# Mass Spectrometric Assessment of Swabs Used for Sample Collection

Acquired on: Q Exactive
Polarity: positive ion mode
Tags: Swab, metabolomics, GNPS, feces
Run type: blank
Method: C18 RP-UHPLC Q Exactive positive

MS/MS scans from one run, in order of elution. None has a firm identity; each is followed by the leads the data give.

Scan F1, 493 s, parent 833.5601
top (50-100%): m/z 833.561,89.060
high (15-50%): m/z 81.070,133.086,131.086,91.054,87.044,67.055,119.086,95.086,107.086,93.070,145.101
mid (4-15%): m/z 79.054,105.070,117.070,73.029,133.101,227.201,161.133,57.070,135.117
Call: Tentative composition C42H82NaO14+. This ion alone may not settle the call. Confidence 0.54.

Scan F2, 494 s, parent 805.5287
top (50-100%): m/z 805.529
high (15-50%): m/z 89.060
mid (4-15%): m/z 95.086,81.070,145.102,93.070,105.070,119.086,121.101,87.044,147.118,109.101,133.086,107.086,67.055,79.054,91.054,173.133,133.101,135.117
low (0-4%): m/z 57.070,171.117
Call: Likely formula C40H78O14 ([M+Na]+, ion C40H78NaO14+). This ion alone may not settle the call. Confidence 0.84.

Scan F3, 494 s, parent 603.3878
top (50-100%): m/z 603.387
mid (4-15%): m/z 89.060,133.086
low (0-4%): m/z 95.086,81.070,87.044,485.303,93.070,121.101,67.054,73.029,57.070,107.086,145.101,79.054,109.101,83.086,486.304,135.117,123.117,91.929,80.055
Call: Tentative composition C33H56NaO8+. Confidence 0.65.

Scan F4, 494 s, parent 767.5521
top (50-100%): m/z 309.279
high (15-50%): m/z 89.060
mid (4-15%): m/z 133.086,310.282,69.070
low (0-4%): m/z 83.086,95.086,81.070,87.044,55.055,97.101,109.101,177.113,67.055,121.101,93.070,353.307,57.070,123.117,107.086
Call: Tentative composition C40H79O13+. Confidence 0.57.
Structure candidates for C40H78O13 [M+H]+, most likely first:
- 14% CCCCCCCCC=CCCCCCCCC(=O)OCCOCCOCCOCCOCCOCCOCCOCCOCCOCCOCCO (in silico)
- 86% none of these

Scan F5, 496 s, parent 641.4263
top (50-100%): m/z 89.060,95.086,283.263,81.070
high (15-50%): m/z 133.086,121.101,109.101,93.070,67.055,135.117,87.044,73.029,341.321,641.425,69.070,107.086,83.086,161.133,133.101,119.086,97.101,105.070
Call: Candidate ion formulas, none certain: C35H61O10+ (100% of fragment height). If right, neutral C35H60O10, [M+H]+. Fragments with one fitting formula: 135.117 C10H15+, 121.101 C9H13+, 109.101 C8H13+, 95.086 C7H11+, 93.070 C7H9+, 89.060 C4H9O2+, 81.070 C6H9+, 67.055 C5H7+. Often a marker: 89.060 (polyethylene glycol unit); isomers are possible.

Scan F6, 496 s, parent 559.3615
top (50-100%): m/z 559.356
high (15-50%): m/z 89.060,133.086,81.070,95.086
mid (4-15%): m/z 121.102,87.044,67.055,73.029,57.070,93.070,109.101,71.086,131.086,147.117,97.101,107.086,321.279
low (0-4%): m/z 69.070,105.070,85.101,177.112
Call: Candidate ion formulas, none certain: C33H51O7+ (100% of fragment height). Fragments with one fitting formula: 121.102 C9H13+, 95.086 C7H11+, 89.060 C4H9O2+, 87.044 C4H7O2+, 81.070 C6H9+, 73.029 C3H5O2+, 67.055 C5H7+, 57.070 C4H9+. Often a marker: 89.060 (polyethylene glycol unit); isomers are possible.

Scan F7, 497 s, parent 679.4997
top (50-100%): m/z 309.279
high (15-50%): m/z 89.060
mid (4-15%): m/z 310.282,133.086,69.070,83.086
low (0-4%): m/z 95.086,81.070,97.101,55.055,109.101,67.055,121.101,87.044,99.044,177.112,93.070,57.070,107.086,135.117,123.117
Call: [M+H]+ of C36H70O11; a weak lead is CCCCCCCCC=CCCCCCCCC(=O)OCCOCCOCCOCCOCCOCCOCCOCCOCCO or something close to it. This scan alone may not settle the call. Confidence 0.58.
Structure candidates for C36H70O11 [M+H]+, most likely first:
- 58% CCCCCCCCC=CCCCCCCCC(=O)OCCOCCOCCOCCOCCOCCOCCOCCOCCO
- 42% none of these

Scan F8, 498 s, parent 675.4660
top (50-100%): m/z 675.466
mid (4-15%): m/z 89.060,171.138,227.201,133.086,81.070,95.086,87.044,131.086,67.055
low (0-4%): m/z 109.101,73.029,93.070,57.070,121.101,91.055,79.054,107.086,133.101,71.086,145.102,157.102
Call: Candidate ion formulas, none certain: C36H67O11+ (100% of fragment height). Fragments with one fitting formula: 171.138 C10H19O2+, 109.101 C8H13+, 95.086 C7H11+, 89.060 C4H9O2+, 87.044 C4H7O2+, 81.070 C6H9+, 73.029 C3H5O2+, 67.055 C5H7+. Often a marker: 89.060 (polyethylene glycol unit); isomers are possible.

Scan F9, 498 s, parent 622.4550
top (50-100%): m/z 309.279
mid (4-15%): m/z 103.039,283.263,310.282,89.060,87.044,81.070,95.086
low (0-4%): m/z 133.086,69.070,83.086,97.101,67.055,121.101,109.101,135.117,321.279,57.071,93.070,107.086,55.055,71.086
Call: [M+NH4]+ of C32H60O10; a weak lead is Tween 80, CCCCCCCCC=CCCCCCCCC(=O)OCCOCC(OCCO)C1OCC(OCCO)C1OCCO or something close to it. Confidence 0.56.
Structure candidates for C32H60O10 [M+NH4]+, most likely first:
- 18% Tween 80, CCCCCCCCC=CCCCCCCCC(=O)OCCOCC(OCCO)C1OCC(OCCO)C1OCCO
- 82% none of these

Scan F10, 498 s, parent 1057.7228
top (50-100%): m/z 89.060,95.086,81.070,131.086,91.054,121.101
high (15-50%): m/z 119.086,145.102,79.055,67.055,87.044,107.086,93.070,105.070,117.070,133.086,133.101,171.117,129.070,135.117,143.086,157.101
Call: [M+Na]+ of C52H106O19; a weak lead is CCCCCCCCCCCCCCCCOCCOCCOCCOCCOCCOCCOCCOCCOCCOCCOCCOCCOCCOCCOCCOCCOCCOCCO or something close to it. Class: Organooxygen compounds. This ion alone may not settle the call. Confidence 0.61.

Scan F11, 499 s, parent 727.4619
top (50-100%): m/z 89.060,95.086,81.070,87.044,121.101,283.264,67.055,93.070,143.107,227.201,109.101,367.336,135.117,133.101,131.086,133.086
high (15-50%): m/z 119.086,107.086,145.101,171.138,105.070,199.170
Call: Candidate ion formulas, none certain: C39H67O12+ (100% of fragment height). If right, neutral C39H66O12, [M+H]+. Fragments with one fitting formula: 143.107 C8H15O2+, 121.101 C9H13+, 95.086 C7H11+, 93.070 C7H9+, 89.060 C4H9O2+, 87.044 C4H7O2+, 81.070 C6H9+, 67.055 C5H7+. Often a marker: 89.060 (polyethylene glycol unit); isomers are possible.

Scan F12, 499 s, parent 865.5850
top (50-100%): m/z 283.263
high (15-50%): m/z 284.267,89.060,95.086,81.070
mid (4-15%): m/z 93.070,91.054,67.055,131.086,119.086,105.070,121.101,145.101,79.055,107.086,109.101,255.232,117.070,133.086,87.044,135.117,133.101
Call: Likely formula C43H86O15 ([M+Na]+, ion C43H86NaO15+). This ion alone may not settle the call. Confidence 0.76.

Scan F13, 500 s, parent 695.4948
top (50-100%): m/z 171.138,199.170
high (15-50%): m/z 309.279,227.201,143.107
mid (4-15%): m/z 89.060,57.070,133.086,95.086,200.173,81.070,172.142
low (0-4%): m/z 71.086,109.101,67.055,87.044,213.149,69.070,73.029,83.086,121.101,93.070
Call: Tentative composition C36H71O12+. This ion alone may not settle the call. Confidence 0.75.

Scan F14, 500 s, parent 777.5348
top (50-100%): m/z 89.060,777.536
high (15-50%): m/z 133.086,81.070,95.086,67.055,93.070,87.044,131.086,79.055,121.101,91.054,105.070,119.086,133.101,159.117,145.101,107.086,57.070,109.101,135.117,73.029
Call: Tentative composition C39H78NaO13+. This ion alone may not settle the call. Confidence 0.60.

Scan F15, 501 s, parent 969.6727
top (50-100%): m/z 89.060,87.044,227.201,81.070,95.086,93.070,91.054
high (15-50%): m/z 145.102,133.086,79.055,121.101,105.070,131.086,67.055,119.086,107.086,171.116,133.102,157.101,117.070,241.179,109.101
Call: Likely formula C48H98O17 ([M+Na]+, ion C48H98NaO17+). This ion alone may not settle the call. Confidence 0.77.

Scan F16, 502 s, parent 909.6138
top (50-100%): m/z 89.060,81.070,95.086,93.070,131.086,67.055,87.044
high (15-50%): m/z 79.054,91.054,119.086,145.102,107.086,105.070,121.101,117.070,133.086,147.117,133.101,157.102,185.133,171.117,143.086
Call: Fragments with one fitting formula: 95.086 C7H11+, 93.070 C7H9+, 91.054 C7H7+, 89.060 C4H9O2+, 87.044 C4H7O2+, 81.070 C6H9+, 79.054 C6H7+, 67.055 C5H7+. Often a marker: 91.054 (benzyl or tropylium), 89.060 (polyethylene glycol unit); isomers are possible.

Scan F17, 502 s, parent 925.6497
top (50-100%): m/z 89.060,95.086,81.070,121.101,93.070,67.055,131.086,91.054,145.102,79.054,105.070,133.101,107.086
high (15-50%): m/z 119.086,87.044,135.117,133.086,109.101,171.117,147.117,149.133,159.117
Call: Fragments with one fitting formula: 145.102 C11H13+, 121.101 C9H13+, 95.086 C7H11+, 93.070 C7H9+, 91.054 C7H7+, 89.060 C4H9O2+, 81.070 C6H9+, 67.055 C5H7+. Often a marker: 91.054 (benzyl or tropylium), 89.060 (polyethylene glycol unit); isomers are possible.

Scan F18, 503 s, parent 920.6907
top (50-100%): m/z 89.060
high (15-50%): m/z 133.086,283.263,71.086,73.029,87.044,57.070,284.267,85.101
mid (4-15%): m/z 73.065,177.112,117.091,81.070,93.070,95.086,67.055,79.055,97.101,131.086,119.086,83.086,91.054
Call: Fragments with one fitting formula: 117.091 C6H13O2+, 89.060 C4H9O2+, 87.044 C4H7O2+, 85.101 C6H13+, 81.070 C6H9+, 73.065 C4H9O+, 73.029 C3H5O2+, 71.086 C5H11+. Often a marker: 89.060 (polyethylene glycol unit); isomers are possible.

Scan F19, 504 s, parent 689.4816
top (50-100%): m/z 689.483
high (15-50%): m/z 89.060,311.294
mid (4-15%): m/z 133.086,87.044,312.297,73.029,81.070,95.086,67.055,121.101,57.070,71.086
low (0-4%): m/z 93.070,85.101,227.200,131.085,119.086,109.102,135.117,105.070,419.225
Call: Candidate ion formulas, none certain: C37H69O11+ (91% of fragment height). Fragments with one fitting formula: 121.101 C9H13+, 95.086 C7H11+, 89.060 C4H9O2+, 87.044 C4H7O2+, 81.070 C6H9+, 73.029 C3H5O2+, 67.055 C5H7+, 57.070 C4H9+. Often a marker: 89.060 (polyethylene glycol unit); isomers are possible.

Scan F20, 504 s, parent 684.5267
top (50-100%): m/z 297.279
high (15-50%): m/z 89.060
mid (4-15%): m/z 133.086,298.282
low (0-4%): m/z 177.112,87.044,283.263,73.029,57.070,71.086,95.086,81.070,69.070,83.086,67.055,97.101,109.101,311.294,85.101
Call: Candidate ion formulas, none certain: C35H74NO11+ (93% of fragment height). Fragments with one fitting formula: 89.060 C4H9O2+. Often a marker: 89.060 (polyethylene glycol unit); isomers are possible.

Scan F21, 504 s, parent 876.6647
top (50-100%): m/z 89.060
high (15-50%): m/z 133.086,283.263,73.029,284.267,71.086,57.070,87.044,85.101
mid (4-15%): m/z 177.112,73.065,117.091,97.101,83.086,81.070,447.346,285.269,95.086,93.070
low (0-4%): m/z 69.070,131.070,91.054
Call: [M+NH4]+ of C44H90O15; a weak lead is CCCCCCCCCCCCCCCCOCCOCCOCCOCCOCCOCCOCCOCCOCCOCCOCCOCCOCCOCCO or something close to it. Class: Organooxygen compounds. This scan alone may not settle the call. Confidence 0.50.
Structure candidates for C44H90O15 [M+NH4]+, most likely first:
- 34% CCCCCCCCCCCCCCCCOCCOCCOCCOCCOCCOCCOCCOCCOCCOCCOCCOCCOCCOCCO
- 66% none of these

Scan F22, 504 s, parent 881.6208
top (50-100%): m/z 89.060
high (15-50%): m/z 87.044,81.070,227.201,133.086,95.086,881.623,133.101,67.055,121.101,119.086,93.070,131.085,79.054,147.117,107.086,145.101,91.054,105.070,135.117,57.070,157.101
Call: Fragments with one fitting formula: 121.101 C9H13+, 119.086 C9H11+, 95.086 C7H11+, 93.070 C7H9+, 89.060 C4H9O2+, 87.044 C4H7O2+, 81.070 C6H9+, 67.055 C5H7+. Often a marker: 89.060 (polyethylene glycol unit); isomers are possible.
